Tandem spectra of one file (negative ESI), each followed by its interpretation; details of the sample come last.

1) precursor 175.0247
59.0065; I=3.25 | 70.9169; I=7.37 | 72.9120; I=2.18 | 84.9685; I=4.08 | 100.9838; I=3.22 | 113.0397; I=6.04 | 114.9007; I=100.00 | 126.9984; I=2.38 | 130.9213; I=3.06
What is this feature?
Ion formula probably C6H7O6-. Much of the strong signal is not assigned to this ion. The spectrum may be mixed. Retention 76.1 min. CE 35.

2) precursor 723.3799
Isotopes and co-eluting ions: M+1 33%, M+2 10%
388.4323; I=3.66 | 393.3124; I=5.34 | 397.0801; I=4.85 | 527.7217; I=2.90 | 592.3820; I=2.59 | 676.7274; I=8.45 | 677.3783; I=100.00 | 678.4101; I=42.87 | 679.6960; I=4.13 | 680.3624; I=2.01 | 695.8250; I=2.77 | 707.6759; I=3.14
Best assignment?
Ion formula probably C34H59O16-. (p = 0.55). Retention 75.5 min. CE 35.
Fragment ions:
- 677.3783 = C33H57O14- (loss of CH2O2)

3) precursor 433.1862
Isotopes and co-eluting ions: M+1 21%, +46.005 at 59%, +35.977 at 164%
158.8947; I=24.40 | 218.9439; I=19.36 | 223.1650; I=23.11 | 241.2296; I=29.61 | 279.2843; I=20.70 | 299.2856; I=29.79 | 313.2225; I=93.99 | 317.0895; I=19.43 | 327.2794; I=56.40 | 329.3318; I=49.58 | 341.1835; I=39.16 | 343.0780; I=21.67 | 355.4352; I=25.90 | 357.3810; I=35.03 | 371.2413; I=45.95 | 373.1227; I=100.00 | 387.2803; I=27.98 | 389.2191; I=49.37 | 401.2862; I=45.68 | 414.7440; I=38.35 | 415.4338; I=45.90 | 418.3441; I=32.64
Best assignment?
Ion formula probably C23H29O8-. A better scan would help confirm this. Much of the strong signal is not assigned to this ion. Retention 78.2 min. CE 35.

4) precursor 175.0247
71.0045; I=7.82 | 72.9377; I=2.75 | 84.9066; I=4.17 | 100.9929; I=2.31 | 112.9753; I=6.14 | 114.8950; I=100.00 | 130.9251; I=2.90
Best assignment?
Ion formula probably C6H7O6-. Much of the strong signal is not assigned to this ion. The spectrum may be mixed. Retention 76.2 min. CE 35.

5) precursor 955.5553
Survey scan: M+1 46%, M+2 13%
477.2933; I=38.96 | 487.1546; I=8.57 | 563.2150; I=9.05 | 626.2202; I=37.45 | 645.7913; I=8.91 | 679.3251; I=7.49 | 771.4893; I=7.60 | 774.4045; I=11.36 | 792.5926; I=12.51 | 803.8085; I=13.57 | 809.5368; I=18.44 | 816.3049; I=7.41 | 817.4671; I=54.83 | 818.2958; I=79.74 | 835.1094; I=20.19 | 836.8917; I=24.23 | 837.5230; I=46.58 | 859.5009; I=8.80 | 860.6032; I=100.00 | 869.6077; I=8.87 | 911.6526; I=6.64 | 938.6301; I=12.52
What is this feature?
Ion formula probably C50H84O15P-. Retention 78.5 min. CE 35.

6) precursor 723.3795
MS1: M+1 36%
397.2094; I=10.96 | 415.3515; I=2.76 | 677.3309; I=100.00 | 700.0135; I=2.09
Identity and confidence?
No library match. Tentative formulas, best first: C42H54F3N2O3S-, score 0.08. Retention 75.6 min. CE 35.

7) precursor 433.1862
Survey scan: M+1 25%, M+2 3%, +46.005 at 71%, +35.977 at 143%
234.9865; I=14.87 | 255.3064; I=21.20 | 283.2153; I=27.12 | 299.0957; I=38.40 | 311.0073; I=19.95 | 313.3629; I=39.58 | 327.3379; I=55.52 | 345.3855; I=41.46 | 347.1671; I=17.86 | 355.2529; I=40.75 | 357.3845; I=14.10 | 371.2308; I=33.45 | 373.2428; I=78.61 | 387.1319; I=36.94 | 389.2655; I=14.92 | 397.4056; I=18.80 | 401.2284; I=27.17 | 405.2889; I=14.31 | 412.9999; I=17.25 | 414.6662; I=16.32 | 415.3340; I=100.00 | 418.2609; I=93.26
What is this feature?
Ion formula probably C23H29O8-. Much of the strong signal is not assigned to this ion. Retention 78.3 min. CE 35.

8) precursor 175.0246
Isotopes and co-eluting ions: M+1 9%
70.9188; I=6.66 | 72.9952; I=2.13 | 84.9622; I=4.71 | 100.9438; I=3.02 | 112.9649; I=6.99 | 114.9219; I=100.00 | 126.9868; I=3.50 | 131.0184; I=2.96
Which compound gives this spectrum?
Ion formula probably C6H7O6-. A better scan would help confirm this. Much of the strong signal is not assigned to this ion. Retention 75.0 min. CE 35.

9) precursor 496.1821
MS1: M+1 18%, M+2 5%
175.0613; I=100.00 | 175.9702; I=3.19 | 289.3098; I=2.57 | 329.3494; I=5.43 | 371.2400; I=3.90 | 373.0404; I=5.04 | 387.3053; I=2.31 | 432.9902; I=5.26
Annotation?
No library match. Tentative formulas, best first: C23H30NO11-, score 0.50. The first would be C23H31NO11 as [M-H]-. Retention 76.3 min. CE 35.

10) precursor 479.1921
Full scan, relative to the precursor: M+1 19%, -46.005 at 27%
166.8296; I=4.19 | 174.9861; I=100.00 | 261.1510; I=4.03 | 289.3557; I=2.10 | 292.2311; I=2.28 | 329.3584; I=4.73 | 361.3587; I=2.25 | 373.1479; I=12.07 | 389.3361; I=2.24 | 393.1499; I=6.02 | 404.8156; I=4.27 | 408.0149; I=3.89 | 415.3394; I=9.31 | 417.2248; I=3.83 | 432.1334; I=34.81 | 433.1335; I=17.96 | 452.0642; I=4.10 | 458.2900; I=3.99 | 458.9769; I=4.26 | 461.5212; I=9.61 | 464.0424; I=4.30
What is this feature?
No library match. Tentative formulas, best first: C23H29F2N4O3S-, score 0.11. Retention 75.9 min. CE 35.

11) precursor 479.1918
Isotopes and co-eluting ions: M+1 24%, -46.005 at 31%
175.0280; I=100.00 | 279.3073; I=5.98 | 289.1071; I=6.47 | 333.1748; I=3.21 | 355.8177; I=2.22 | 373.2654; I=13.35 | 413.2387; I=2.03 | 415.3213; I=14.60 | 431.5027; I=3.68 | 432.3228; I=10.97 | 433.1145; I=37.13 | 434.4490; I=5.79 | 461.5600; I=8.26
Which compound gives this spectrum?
Ion formula probably C24H31O10-. Much of the strong signal is not assigned to this ion. Retention 75.9 min. CE 35.

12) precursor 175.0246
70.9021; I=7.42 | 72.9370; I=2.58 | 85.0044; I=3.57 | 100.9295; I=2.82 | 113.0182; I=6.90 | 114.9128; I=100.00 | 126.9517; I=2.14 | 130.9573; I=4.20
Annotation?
Ion formula probably C6H7O6-. Much of the strong signal is not assigned to this ion. Retention 75.0 min. CE 35.

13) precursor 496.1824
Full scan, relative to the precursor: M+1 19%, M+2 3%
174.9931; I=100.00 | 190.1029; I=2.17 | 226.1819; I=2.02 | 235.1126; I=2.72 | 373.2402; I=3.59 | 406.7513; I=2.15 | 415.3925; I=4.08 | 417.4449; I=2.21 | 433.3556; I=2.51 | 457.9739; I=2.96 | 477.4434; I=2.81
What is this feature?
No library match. No confident formula. Retention 75.9 min. CE 35.

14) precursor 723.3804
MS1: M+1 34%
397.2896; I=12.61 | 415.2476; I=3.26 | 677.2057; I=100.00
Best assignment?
Ion formula probably C34H59O16-. Much of the strong signal is not assigned to this ion. Retention 76.0 min. CE 35.

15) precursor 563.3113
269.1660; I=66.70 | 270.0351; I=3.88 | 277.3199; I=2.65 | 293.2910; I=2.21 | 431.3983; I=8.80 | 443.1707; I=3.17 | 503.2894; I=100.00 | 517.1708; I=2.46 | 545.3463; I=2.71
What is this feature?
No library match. Tentative formulas, best first: C33H43N2O6-, score 0.11. Mass differences fit C2H4O2 to 503.2894. The spectrum may be mixed. Retention 77.7 min. CE 35.

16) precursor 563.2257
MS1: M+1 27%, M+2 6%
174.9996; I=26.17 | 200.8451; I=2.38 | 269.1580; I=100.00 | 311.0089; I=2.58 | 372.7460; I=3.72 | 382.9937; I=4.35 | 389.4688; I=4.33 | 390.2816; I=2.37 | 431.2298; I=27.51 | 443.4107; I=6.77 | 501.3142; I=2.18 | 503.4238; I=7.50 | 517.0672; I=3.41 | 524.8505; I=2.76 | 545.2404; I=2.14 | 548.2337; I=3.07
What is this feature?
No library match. Tentative formulas, best first: C28H39N2O6S2-, score 0.08. Retention 76.4 min. CE 35.

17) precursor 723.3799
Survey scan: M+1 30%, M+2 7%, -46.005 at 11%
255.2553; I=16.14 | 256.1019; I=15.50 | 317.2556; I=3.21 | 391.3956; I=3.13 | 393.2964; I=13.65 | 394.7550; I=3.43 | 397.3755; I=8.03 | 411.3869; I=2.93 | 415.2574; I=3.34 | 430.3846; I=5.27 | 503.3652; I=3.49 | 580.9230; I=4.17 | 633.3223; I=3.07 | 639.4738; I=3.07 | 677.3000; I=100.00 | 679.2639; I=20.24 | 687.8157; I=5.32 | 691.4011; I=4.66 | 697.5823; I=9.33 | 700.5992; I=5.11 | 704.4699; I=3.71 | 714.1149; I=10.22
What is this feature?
Ion formula probably C34H59O16-. A better scan would help confirm this. Much of the strong signal is not assigned to this ion. Retention 77.7 min. CE 35.

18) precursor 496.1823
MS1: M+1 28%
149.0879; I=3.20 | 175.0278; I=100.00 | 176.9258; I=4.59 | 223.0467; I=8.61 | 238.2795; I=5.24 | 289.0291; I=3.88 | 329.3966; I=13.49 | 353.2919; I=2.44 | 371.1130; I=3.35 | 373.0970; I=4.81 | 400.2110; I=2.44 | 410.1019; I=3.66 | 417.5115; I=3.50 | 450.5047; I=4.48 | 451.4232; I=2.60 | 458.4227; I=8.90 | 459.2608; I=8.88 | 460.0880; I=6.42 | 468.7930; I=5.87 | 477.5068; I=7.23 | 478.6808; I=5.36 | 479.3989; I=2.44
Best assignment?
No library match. Tentative formulas, best first: C23H30NO11-, score 0.47. Retention 75.5 min. CE 35.

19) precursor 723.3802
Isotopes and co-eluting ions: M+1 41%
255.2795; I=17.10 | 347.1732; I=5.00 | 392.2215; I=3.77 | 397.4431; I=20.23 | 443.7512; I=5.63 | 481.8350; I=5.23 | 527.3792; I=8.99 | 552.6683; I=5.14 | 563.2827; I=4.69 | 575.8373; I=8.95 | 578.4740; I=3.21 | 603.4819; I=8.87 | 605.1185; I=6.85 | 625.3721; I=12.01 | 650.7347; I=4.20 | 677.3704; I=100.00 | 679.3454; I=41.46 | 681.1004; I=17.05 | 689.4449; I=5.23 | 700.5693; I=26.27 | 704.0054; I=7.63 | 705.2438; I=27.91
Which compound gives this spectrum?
Ion formula probably C34H59O16-. Much of the strong signal is not assigned to this ion. Retention 77.8 min. CE 35.

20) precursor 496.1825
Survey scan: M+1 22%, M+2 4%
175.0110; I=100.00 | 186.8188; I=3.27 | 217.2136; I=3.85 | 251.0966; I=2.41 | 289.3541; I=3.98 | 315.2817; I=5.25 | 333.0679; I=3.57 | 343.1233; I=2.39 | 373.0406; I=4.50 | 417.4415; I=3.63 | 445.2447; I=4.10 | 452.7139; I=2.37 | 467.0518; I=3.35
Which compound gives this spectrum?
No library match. No confident formula. Retention 75.9 min. CE 35.

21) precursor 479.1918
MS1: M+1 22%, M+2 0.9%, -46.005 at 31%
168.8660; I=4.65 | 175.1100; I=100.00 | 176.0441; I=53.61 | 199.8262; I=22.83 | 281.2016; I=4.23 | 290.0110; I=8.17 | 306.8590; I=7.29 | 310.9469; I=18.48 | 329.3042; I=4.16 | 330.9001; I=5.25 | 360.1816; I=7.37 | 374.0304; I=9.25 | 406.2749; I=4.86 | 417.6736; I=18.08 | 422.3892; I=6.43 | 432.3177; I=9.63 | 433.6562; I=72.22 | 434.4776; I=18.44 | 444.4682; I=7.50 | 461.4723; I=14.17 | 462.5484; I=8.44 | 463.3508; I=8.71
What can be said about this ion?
Ion formula probably C24H31O10-. Much of the strong signal is not assigned to this ion. Retention 76.1 min. CE 35.

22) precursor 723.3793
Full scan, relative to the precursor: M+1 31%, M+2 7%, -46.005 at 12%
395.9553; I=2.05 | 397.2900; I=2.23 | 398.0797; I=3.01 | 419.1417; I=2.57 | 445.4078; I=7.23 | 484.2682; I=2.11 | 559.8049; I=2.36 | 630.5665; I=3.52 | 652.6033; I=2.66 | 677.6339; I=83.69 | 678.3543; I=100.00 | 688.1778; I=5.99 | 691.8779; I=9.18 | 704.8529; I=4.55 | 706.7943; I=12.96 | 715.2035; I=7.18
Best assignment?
Ion formula probably C34H59O16-. A better scan would help confirm this. Much of the strong signal is not assigned to this ion. Retention 77.6 min. CE 35.

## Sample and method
Listed for the study as a whole: Petroselinum crispum, blank sample
Mass spectrometer: LTQ-FT (Thermo Fisher Scientific)
Sample: tissue: root; treatment: cultivation shelf grown, 15N labeled; organism: Petroselinum crispum
Data set: LC-MS analysis of parsley
Repository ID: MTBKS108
